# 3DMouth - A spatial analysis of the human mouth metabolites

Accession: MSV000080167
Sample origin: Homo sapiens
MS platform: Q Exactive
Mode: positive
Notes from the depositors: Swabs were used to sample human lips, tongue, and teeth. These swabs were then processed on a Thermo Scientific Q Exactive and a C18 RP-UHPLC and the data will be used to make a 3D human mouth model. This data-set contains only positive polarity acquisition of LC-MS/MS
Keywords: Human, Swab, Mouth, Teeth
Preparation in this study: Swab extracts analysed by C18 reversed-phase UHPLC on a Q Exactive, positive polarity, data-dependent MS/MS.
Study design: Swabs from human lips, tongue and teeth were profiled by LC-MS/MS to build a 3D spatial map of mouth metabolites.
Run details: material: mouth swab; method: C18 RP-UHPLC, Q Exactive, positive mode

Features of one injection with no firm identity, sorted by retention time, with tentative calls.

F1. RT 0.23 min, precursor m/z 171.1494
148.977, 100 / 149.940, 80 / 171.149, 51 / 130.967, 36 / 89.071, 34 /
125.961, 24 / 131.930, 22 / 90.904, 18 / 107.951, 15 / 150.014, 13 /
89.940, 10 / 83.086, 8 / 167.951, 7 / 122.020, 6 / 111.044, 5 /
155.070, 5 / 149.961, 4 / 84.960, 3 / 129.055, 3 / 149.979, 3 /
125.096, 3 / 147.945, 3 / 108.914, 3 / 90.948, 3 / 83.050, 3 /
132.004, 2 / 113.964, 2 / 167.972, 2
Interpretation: Ion formula probably C9H19N2O+. This scan alone may not settle the call. Some main peaks are unassigned, so the spectrum may be mixed.

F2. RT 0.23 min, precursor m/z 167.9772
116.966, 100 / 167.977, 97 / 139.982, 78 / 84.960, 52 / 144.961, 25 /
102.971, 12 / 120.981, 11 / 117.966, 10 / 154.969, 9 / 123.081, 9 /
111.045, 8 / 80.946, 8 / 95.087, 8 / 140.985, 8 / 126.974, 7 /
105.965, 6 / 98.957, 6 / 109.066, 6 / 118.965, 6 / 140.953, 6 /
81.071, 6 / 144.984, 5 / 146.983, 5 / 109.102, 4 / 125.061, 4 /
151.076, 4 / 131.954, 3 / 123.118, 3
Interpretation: Likely inorganic or metal-containing ion. (p = 0.80)

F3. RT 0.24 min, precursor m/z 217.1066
194.944, 100 / 217.106, 59 C10H17O5+ (precursor) / 155.070, 54 / 173.081, 47 C8H13O4+ loss of C2H4O / 111.044, 35 C6H7O2+ loss of C4H10O3 /
212.954, 13 / 129.055, 11 C6H9O3+ loss of C4H8O2 / 195.944, 10 / 101.060, 9 C5H9O2+ loss of C5H8O3 / 193.948, 7 /
89.060, 7 C4H9O2+ loss of C6H8O3 / 199.100, 6 / 83.051, 5 C5H7O+ loss of C5H10O4 / 156.076, 5 / 174.087, 5 /
194.919, 4 / 176.934, 3 / 190.955, 3 / 112.048, 3
Interpretation: The ion is C10H17O5+. This scan alone may not settle the call. (p = 0.97)

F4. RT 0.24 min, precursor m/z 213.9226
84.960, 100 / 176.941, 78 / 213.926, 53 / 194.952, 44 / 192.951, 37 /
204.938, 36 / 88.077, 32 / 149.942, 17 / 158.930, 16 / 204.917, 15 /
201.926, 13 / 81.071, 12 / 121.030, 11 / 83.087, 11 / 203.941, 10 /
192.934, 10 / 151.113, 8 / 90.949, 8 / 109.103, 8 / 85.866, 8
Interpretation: Likely inorganic or metal-containing ion. This scan alone may not settle the call. (p = 0.78)

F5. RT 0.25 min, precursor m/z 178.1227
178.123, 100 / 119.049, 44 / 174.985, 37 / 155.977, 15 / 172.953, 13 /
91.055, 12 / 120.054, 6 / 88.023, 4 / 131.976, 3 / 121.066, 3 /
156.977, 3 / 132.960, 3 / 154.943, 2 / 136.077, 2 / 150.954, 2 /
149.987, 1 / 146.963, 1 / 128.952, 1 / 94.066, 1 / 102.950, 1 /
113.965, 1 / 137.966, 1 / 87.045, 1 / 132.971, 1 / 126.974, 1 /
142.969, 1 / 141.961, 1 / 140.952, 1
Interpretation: Ion formula probably C11H16NO+.

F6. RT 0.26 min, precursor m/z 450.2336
155.072, 100 / 433.206, 82 C20H33O10+ loss of NH3 / 434.209, 22 / 217.111, 20 / 173.081, 18 C8H13O4+ /
156.074, 12 / 111.045, 11 C6H7O2+ / 389.187, 9 / 433.152, 4 / 435.220, 3 /
83.050, 2
Interpretation: Likely 1,4,7,14,17,20-hexaoxacyclohexacosane-8,13,21,26-tetrone, O=C1CCCCC(=O)OCCOCCOC(=O)CCCCC(=O)OCCOCCO1 (C20H32O10, [M+NH4]+). Class: Carboxylic acids and derivatives. (p = 0.74).
Structure candidates for C20H32O10 [M+NH4]+, most likely first: 1,4,7,14,17,20-hexaoxacyclohexacosane-8,13,21,26-tetrone, O=C1CCCCC(=O)OCCOCCOC(=O)CCCCC(=O)OCCOCCO1 (0.74); other (0.26)

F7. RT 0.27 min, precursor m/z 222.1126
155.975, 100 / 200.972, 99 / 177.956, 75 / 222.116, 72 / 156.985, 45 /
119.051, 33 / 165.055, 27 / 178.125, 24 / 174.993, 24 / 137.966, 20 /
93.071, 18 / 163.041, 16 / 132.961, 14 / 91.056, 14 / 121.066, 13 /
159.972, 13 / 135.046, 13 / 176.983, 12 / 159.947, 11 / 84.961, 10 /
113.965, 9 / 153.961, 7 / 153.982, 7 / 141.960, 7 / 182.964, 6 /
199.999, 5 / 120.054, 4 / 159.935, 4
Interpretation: Losses from the precursor: C5H7NO3 to 93.071. Fragments with one fitting formula: 93.071 C7H9+. No confident formula. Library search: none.

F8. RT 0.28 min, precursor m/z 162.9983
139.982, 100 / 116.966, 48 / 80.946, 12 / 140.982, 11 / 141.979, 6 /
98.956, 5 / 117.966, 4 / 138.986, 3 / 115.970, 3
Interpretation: Likely inorganic or metal-containing ion. (p = 0.80)

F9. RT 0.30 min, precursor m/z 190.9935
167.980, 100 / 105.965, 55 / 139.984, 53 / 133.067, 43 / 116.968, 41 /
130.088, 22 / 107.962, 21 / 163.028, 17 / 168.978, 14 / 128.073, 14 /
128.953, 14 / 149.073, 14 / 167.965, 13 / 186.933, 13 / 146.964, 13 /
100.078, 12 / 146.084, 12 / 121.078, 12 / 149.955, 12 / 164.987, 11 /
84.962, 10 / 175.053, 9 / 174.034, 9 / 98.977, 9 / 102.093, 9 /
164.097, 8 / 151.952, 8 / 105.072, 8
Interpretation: Likely inorganic or metal-containing ion. This scan alone may not settle the call. (p = 0.78)

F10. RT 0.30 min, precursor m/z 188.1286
188.128, 100 C9H18NO3+ (precursor) / 100.076, 24 C5H10NO+ loss of C4H8O2 / 114.092, 17 C6H12NO+ loss of C3H6O2 / 84.960, 6 / 128.071, 5 C6H10NO2+ loss of C3H8O /
145.076, 5 / 115.100, 4 / 171.058, 4 / 88.022, 3 / 164.963, 3 /
116.109, 3 C6H14NO+ loss of C3H4O2 / 113.965, 2 / 84.082, 2 C5H10N+ loss of C4H8O3 / 184.014, 2 / 166.944, 1 /
102.971, 1 / 146.998, 1 / 121.967, 1 / 126.092, 1 C7H12NO+ loss of C2H6O2 / 160.099, 1 C7H14NO3+ loss of C2H4 /
170.119, 1 / 165.009, 1 / 164.986, 1 / 167.057, 1 / 132.103, 1 /
161.086, 1 / 88.077, 1 / 120.982, 1
Interpretation: Ion formula probably C9H18NO3+. (p = 0.75)

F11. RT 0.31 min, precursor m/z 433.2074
155.070, 100 / 433.207, 41 C20H33O10+ (precursor) / 173.081, 21 C8H13O4+ / 217.107, 17 C10H17O5+ / 111.044, 14 C6H7O2+ /
156.074, 10 / 389.180, 8 C18H29O9+ loss of C2H4O / 83.050, 7 C5H7O+ / 129.055, 5 C6H9O3+ / 127.076, 4 C7H11O2+ /
101.060, 2 / 390.183, 2 / 261.133, 2 / 218.111, 2 / 174.084, 2
Interpretation: [M+H]+ of C20H32O10; best candidate, uncertain: 1,4,7,14,17,20-hexaoxacyclohexacosane-8,13,21,26-tetrone, O=C1CCCCC(=O)OCCOCCOC(=O)CCCCC(=O)OCCOCCO1. Class: Carboxylic acids and derivatives. (p = 0.67).
Structure candidates for C20H32O10 [M+H]+, most likely first: 1,4,7,14,17,20-hexaoxacyclohexacosane-8,13,21,26-tetrone, O=C1CCCCC(=O)OCCOCCOC(=O)CCCCC(=O)OCCOCCO1 (0.67); other (0.33)

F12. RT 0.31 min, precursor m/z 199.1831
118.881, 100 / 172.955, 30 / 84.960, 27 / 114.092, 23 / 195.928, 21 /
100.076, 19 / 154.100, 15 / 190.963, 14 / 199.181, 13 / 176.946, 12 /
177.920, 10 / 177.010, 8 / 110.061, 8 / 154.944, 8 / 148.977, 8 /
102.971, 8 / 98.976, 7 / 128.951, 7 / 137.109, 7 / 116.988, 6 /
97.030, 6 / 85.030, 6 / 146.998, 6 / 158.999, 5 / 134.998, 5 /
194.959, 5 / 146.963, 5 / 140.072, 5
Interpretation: No confident formula. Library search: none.

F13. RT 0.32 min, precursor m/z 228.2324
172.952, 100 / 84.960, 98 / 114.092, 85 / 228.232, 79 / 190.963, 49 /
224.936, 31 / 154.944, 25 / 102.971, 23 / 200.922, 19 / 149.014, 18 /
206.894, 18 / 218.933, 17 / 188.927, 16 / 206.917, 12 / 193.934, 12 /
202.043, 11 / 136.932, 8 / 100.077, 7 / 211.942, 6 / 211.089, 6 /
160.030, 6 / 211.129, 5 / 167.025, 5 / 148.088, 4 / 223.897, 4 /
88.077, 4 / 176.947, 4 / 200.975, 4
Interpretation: Ion formula probably C14H30NO+. This scan alone may not settle the call. Some main peaks are unassigned, so the spectrum may be mixed.

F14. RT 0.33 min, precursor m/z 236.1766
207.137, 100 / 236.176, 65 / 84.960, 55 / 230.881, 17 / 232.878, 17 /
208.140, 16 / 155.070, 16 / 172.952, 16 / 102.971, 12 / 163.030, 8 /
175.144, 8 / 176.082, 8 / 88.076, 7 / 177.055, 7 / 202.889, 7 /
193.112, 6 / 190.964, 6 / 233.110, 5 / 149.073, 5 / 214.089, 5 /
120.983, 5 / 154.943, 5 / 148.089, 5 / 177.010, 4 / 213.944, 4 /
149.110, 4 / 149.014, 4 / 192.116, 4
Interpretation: Ion formula probably C13H22N3O+.

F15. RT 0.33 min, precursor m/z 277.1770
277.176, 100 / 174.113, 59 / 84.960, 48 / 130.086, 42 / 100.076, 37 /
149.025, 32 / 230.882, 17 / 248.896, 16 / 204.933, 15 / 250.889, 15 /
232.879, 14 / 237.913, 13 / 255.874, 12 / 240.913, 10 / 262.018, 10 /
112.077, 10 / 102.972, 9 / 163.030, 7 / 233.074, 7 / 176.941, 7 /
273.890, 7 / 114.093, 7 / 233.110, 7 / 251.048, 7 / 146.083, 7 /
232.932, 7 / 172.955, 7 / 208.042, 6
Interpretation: The ion is C12H25N2O5+. This scan alone may not settle the call.

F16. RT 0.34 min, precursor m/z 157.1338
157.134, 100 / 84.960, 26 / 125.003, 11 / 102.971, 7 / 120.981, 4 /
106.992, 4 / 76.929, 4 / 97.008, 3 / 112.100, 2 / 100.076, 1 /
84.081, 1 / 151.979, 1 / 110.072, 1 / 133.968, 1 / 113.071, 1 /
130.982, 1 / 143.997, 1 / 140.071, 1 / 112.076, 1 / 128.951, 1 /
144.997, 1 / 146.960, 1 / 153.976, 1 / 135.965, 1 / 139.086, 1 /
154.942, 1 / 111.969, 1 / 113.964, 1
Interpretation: Ion formula probably C8H17N2O+.

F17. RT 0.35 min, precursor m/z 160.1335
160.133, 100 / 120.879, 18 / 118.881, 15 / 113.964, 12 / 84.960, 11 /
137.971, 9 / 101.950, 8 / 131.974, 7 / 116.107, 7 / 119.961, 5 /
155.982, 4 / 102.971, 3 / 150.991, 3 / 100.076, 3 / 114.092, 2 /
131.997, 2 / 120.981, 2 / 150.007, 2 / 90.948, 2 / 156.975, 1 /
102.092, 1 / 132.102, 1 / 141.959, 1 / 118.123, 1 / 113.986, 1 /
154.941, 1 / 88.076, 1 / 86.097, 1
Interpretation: The ion is C8H18NO2+.

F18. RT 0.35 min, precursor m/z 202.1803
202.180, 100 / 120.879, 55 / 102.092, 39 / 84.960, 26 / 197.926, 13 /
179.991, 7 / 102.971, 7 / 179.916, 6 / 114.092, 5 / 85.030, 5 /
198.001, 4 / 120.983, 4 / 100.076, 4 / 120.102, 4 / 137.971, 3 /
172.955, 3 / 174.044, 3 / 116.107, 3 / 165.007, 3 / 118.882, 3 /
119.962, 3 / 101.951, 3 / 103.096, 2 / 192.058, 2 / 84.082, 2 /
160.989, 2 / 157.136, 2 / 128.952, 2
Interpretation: The ion is C11H24NO2+.

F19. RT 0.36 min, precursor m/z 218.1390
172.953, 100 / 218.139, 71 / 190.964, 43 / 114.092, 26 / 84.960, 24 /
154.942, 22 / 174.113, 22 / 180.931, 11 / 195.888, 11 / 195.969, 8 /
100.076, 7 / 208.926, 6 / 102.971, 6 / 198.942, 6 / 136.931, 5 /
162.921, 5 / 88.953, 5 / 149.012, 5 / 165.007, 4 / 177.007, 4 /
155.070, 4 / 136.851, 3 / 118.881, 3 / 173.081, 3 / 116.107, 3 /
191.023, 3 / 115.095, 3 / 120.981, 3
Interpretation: The ion is C10H20NO4+. This scan alone may not settle the call. Some main peaks are unassigned, so the spectrum may be mixed.
